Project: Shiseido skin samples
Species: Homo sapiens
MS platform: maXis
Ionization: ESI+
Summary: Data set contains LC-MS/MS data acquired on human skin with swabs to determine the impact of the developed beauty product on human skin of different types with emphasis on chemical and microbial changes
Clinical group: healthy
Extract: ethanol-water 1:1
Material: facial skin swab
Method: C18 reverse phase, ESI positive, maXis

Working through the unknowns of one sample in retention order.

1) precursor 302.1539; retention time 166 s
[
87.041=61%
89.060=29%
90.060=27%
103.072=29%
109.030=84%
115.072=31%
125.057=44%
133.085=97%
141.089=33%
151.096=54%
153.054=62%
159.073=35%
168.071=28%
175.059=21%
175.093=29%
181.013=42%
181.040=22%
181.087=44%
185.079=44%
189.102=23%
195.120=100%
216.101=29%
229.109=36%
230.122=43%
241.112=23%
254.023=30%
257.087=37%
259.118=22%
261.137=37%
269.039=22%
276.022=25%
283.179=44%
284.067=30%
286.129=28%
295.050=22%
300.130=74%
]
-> Fragments with one fitting formula: 89.060 C4H9O2+. Possible markers: 89.060 (polyethylene glycol unit). No formula scored well. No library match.

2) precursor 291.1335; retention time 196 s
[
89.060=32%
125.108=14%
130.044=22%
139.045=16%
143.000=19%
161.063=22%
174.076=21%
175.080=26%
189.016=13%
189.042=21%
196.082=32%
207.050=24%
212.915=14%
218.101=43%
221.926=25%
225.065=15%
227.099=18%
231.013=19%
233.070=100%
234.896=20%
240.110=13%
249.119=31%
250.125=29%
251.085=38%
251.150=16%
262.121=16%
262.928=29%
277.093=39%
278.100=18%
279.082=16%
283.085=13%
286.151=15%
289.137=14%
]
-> Fragments with one fitting formula: 125.108 C7H13N2+, 89.060 C4H9O2+. Possible markers: 89.060 (polyethylene glycol unit). No formula scored well. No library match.

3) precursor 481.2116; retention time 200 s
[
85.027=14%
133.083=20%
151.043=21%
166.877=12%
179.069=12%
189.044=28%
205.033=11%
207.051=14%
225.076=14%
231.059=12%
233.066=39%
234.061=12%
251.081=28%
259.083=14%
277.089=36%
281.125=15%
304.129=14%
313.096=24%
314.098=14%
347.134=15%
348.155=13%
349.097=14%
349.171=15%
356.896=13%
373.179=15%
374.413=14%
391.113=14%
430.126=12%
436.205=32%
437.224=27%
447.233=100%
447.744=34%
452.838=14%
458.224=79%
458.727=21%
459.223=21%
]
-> Precursor loses CO2 to 437.224, C5H8O4 to 349.171. No formula scored well. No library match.

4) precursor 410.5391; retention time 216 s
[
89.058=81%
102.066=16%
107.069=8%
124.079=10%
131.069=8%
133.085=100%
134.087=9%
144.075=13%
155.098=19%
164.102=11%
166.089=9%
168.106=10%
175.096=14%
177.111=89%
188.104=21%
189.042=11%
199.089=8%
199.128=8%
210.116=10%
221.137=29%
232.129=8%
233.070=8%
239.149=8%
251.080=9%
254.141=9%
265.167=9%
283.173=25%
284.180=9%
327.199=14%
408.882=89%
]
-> Fragments with one fitting formula: 144.075 C5H10N3O2+, 107.069 C4H11O3+. No formula scored well. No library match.

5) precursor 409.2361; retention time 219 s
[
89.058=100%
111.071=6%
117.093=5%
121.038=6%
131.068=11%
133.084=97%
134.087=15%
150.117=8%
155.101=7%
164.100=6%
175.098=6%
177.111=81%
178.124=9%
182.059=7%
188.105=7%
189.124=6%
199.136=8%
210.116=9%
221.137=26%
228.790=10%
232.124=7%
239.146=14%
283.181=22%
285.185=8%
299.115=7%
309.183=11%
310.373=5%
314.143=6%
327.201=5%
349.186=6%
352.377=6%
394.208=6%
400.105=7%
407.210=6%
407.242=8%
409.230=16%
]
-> Fragments with one fitting formula: 117.093 C6H13O2+, 89.058 C4H9O2+. Possible markers: 89.058 (polyethylene glycol unit). No formula scored well. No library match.

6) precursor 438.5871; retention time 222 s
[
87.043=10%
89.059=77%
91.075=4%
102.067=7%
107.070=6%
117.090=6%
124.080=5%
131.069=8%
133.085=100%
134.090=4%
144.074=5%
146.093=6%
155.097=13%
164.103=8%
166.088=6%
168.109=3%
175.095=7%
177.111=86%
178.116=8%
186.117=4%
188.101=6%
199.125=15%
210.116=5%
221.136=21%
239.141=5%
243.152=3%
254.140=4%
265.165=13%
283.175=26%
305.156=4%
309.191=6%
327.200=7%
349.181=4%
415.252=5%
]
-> Fragments with one fitting formula: 89.059 C4H9O2+, 87.043 C4H7O2+. Possible markers: 89.059 (polyethylene glycol unit). No formula scored well. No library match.

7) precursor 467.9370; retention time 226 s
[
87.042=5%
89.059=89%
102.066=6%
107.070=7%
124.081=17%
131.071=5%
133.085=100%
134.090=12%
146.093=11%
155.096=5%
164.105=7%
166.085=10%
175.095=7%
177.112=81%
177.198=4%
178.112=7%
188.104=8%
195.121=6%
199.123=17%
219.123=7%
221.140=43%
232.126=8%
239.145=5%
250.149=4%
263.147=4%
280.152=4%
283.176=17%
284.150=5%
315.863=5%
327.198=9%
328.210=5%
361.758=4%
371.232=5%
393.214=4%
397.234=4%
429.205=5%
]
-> Fragments with one fitting formula: 89.059 C4H9O2+, 87.042 C4H7O2+. Possible markers: 89.059 (polyethylene glycol unit). No formula scored well. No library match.

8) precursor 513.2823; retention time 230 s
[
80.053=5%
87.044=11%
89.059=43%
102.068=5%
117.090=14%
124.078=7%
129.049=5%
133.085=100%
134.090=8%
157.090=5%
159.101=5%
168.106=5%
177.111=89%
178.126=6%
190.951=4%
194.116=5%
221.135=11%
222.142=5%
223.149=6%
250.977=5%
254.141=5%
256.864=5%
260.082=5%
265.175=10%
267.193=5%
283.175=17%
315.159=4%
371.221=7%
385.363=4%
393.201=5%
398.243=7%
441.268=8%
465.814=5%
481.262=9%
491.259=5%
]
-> Fragments with one fitting formula: 89.059 C4H9O2+, 87.044 C4H7O2+. Possible markers: 89.059 (polyethylene glycol unit). No formula scored well. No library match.

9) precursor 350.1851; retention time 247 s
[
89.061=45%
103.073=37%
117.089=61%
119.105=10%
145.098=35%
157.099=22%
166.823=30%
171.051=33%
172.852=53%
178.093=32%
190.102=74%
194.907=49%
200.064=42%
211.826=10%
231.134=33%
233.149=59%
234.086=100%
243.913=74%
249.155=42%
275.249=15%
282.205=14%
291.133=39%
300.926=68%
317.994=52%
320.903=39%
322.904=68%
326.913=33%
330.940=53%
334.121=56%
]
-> Fragments with one fitting formula: 119.105 C6H15O2+, 89.061 C4H9O2+. Possible markers: 89.061 (polyethylene glycol unit). No formula scored well. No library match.

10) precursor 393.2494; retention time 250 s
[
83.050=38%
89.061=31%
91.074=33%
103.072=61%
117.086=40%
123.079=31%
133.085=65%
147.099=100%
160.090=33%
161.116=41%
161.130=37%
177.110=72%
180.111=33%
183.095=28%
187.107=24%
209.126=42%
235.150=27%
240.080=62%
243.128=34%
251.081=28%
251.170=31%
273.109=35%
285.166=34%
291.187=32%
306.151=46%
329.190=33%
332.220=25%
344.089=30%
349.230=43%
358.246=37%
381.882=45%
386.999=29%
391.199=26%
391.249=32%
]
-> Fragments with one fitting formula: 91.074 C4H11O2+, 89.061 C4H9O2+. Possible markers: 89.061 (polyethylene glycol unit). No formula scored well. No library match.

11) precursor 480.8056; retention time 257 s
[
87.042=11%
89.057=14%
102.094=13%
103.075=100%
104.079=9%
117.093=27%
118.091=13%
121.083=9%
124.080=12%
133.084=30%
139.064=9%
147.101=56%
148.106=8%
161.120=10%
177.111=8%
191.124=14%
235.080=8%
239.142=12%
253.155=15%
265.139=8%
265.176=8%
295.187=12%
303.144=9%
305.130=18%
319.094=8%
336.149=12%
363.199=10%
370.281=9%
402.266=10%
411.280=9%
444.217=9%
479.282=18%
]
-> Fragments with one fitting formula: 117.093 C6H13O2+, 87.042 C4H7O2+. No formula scored well. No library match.

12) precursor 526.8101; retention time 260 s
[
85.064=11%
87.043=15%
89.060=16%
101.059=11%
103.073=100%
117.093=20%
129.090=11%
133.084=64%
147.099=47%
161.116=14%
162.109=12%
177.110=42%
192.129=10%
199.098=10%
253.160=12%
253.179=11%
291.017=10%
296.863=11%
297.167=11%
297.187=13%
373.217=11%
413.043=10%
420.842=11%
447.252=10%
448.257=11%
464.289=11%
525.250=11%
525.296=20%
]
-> Fragments with one fitting formula: 117.093 C6H13O2+, 89.060 C4H9O2+, 87.043 C4H7O2+. Possible markers: 89.060 (polyethylene glycol unit). No formula scored well. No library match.

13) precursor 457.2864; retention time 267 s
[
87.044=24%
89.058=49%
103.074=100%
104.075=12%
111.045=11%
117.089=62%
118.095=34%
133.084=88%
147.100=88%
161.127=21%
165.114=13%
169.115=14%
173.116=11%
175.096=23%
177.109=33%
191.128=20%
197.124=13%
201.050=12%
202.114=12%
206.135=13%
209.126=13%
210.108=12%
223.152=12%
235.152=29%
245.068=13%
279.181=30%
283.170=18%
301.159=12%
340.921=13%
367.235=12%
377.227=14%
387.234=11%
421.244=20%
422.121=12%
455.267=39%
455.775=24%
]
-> Fragments with one fitting formula: 89.058 C4H9O2+, 87.044 C4H7O2+. Possible markers: 89.058 (polyethylene glycol unit). No formula scored well. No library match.

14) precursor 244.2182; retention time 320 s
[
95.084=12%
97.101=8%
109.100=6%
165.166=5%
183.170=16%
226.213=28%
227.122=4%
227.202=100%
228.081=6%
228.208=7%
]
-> Fragments with one fitting formula: 165.166 C12H21+. No formula scored well. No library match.

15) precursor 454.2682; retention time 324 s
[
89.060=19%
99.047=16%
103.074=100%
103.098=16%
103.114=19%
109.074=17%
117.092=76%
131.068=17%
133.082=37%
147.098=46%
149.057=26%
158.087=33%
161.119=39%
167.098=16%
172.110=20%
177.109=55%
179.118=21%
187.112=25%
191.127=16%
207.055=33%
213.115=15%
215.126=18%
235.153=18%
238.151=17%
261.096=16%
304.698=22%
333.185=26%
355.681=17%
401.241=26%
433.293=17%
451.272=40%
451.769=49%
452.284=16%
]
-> Fragments with one fitting formula: 103.098 C3H11N4+, 89.060 C4H9O2+. Possible markers: 89.060 (polyethylene glycol unit). No formula scored well. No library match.

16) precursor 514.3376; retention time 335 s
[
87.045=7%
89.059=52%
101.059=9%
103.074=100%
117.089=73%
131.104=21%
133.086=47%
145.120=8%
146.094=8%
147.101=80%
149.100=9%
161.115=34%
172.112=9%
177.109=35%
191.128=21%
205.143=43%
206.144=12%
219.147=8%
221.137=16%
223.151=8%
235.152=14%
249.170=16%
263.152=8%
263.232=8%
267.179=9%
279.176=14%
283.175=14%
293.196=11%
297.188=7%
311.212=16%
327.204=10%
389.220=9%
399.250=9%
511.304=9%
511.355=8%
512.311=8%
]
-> Fragments with one fitting formula: 89.059 C4H9O2+, 87.045 C4H7O2+. Possible markers: 89.059 (polyethylene glycol unit). No formula scored well. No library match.
